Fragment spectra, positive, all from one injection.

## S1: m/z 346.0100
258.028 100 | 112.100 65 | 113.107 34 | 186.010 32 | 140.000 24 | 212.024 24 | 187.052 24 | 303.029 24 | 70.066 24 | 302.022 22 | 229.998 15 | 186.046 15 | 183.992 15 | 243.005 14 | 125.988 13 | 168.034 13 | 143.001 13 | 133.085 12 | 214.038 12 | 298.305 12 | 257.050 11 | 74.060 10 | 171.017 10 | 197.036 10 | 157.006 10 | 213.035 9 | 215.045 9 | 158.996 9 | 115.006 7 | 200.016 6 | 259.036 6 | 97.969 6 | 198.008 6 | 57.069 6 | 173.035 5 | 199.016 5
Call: Low-mass fragments fit 113.107 C6H13N2+, 74.060 C3H8NO+, 70.066 C4H8N+. Retention 44.0 min.

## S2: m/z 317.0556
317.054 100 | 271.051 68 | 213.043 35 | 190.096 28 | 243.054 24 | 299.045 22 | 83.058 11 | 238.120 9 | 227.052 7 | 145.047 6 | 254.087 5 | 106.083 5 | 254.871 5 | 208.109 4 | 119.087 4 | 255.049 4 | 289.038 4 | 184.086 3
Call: Precursor loses H2O to 299.045, CH2O2 to 271.051, C2H2O3 to 243.054. Candidate ion formulas, none certain: C12H15Cl2N4O2+ 0.29. Retention 44.0 min.

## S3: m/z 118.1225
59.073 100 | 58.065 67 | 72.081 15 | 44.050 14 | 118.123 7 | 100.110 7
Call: Precursor loses C2H6O to 72.081. [M+H]+ of C6H15NO, probably N,N-Diethylethanolamine, CCN(CC)CCO. Likely class: Organonitrogen compounds. Confidence 0.80. Retention 44.1 min.
Ranked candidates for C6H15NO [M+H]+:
N,N-Diethylethanolamine, CCN(CC)CCO: 80%
other: 20%

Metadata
Organism or sample type: Homo sapiens
MS platform: 6545 Q-TOF LC/MS
Dose: 5 uL injection
Dataset: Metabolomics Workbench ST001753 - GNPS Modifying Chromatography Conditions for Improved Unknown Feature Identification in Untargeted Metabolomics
Keywords: GNPS
MassIVE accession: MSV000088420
